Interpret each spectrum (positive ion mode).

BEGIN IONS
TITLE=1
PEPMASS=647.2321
193.058 6
311.093 6
323.120 11
339.227 5
339.982 7
386.420 7
391.158 6
407.056 5
447.132 5
469.082 6
483.162 8 C24H28NaO9+
485.179 100
485.237 5
486.183 21
487.178 6 C20H32NaO12+
577.014 6
645.212 6
647.234 78 C30H40NaO14+ precursor
END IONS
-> Composition C30H40NaO14+; not identified further. A better scan would help confirm this. Estimated probability 0.95. Eluted at 3.3 min.

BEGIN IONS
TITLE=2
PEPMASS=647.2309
230.058 5
283.100 5
301.143 6 C18H21O4+
323.128 13 C20H19O4+
324.133 6
334.043 6
348.411 7
353.128 7
364.050 6
375.169 5
403.125 5 C17H23O11+
479.130 5
483.168 12 C17H32NaO14+
485.176 100 C24H30NaO9+
486.182 23
487.184 5
645.206 6
647.228 77 C30H40NaO14+ precursor
END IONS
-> C30H40NaO14+; most likely C30H40O14 as [M+Na]+. No structure assigned. Estimated probability 0.79. Eluted at 3.3 min.

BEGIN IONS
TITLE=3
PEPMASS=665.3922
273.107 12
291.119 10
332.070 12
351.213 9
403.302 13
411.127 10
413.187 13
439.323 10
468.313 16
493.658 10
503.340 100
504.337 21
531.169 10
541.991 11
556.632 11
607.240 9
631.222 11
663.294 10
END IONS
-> Ion formula probably C36H57O11+. A better scan would help confirm this. Eluted at 4.0 min.

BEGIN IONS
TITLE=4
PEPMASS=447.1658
173.092 5
181.054 20
195.117 5 C15H15+
225.191 5
279.079 7
285.112 100 C17H17O4+
286.115 15
287.111 7 C13H19O7+
296.154 4
324.141 5
327.109 6
329.224 5
341.076 5
341.202 4
347.988 5
387.231 4
395.200 4
410.036 4
END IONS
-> C23H27O9+; most likely C23H26O9 as [M+H]+. No structure assigned. A better scan would help confirm this. Estimated probability 0.83. Eluted at 4.3 min.

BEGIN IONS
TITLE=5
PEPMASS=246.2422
228.233 52 C14H30NO+
229.236 17
237.071 15
246.243 100 C14H32NO2+ precursor
END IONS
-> C14H32NO2+; most likely C14H31NO2 as [M+H]+. No structure assigned. Estimated probability 0.72. Eluted at 4.6 min.

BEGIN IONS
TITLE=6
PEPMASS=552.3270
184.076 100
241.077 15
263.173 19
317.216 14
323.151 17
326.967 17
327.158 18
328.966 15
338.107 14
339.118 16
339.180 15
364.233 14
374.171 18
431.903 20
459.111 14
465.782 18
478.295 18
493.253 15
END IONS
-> Ion formula probably C26H51NO9P+. A better scan would help confirm this. Eluted at 4.7 min.

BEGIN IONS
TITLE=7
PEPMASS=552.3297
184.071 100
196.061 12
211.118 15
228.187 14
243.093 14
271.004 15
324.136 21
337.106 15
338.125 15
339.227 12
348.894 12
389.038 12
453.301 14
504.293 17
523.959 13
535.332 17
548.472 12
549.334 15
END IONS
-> Ion formula probably C26H51NO9P+. A better scan would help confirm this. Eluted at 4.7 min.

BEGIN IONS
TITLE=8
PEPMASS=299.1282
174.963 6
195.064 100 C10H11O4+
196.067 12
197.117 4
198.062 4
207.078 4
211.149 5 C16H19+
221.076 7
221.106 5
246.012 4
253.106 4
257.050 5
265.046 6
266.086 6
271.133 4 C17H19O3+
281.126 8
282.131 5
299.125 34 C18H19O4+ precursor
END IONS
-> C18H19O4+; most likely C18H18O4 as [M+H]+. No structure assigned. A better scan would help confirm this. Estimated probability 0.87. Eluted at 4.8 min.
Possible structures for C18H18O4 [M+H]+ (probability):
- 3-phenyl-1-(2,4,6-trimethoxyphenyl)prop-2-en-1-one, COc1cc(OC)c(C(=O)C=Cc2ccccc2)c(OC)c1 14%
- none of these 86%

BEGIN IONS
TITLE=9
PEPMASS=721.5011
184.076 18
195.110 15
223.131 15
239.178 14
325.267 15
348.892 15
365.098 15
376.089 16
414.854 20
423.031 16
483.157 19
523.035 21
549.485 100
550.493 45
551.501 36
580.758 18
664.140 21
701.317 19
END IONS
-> Ion formula probably C38H74O10P+. Eluted at 5.0 min.

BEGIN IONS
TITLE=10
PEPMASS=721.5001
181.085 9 C10H13O3+
211.142 9
299.257 16 C18H35O3+
311.094 9
318.208 9
370.092 8
391.207 9
427.482 10
445.261 8
479.258 9
509.091 10
549.487 100 C35H65O4+
550.490 20
551.500 10 C35H67O4+
552.501 12
664.369 9
718.371 14
719.365 9
END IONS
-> Ion formula probably C38H74O10P+. Eluted at 5.2 min.

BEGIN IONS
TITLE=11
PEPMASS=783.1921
227.173 9
255.084 9
287.055 100 C15H11O6+
288.057 16
288.080 9
289.056 9 C11H13O9+
332.302 7
333.094 9
388.021 9
405.659 8
437.126 28
461.997 8
498.162 9
574.838 8
683.248 8
722.251 8
736.225 8
779.461 8
END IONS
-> Ion formula probably C41H35O16+. This ion alone may not settle the call. Estimated probability 0.67. Eluted at 5.3 min.

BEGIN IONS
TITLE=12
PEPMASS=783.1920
185.063 14
211.076 24 C14H11O2+
274.091 13
276.165 10
287.054 100 C15H11O6+
288.060 16
291.085 11 C15H15O6+
313.114 10
333.098 13
438.130 16 C24H22O8+•
439.030 12 C21H11O11+
491.145 14
554.026 12
560.146 12 C34H24O8+•
573.153 10 C35H25O8+
613.202 12
660.198 10 C39H32O10+•
763.430 10
END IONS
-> Ion formula probably C41H35O16+. This ion alone may not settle the call. Estimated probability 0.66. Eluted at 5.3 min.

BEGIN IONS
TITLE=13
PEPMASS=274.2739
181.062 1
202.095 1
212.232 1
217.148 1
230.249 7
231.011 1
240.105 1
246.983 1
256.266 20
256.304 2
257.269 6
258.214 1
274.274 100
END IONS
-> Composition C16H36NO2+; not identified further. A better scan would help confirm this. Eluted at 5.3 min.

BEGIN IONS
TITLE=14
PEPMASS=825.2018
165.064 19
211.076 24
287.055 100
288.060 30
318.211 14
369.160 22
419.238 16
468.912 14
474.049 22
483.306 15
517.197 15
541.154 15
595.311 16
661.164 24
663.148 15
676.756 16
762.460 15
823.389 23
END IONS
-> Ion formula probably C43H37O17+. A better scan would help confirm this. Eluted at 5.6 min.

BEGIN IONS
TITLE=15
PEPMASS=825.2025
169.052 5
184.071 7
211.072 5
255.065 10 C15H11O4+
256.060 6
257.044 6 C14H9O5+
257.187 5
273.079 5
287.055 100 C15H11O6+
288.064 14
308.072 7
330.172 6
427.120 6
437.088 6 C23H17O9+
516.106 5
539.162 25
540.160 13 C28H28O11+•
661.150 5 C41H25O9+
END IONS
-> C43H37O17+; most likely C43H36O17 as [M+H]+. No structure assigned. Class: Flavonoids. Estimated probability 0.80. Eluted at 5.7 min.
Possible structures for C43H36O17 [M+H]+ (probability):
- CC(=O)OC1C(COC(=O)C=Cc2ccc(O)cc2)OC(Oc2c(-c3ccc(O)cc3)oc3cc(O)cc(O)c3c2=O)C(OC(=O)C=Cc2ccc(O)cc2)C1OC(C)=O 38%
- CC(=O)OCC1OC(Oc2c(-c3ccc(O)cc3)oc3cc(O)cc(O)c3c2=O)C(OC(=O)C=Cc2ccc(O)cc2)C(OC(C)=O)C1OC(=O)C=Cc1ccc(O)cc1 17%
- CC(=O)OC1C(Oc2c(-c3ccc(O)cc3)oc3cc(O)cc(O)c3c2=O)OC(COC(=O)C=Cc2ccc(O)cc2)C(OC(=O)C=Cc2ccc(O)cc2)C1OC(C)=O 9%
- CC(=O)OC1C(Oc2cc(O)c3c(=O)c(O)c(-c4ccc(O)cc4)oc3c2)OC(COC(=O)C=Cc2ccc(O)cc2)C(OC(=O)C=Cc2ccc(O)cc2)C1OC(C)=O 5%
- none of these 31%

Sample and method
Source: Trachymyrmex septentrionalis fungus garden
Instrument: maXis
This injection: material: fungus garden; extract: dichloromethane/methanol; method: C18 reversed phase, ESI, maXis Q-TOF
Dataset: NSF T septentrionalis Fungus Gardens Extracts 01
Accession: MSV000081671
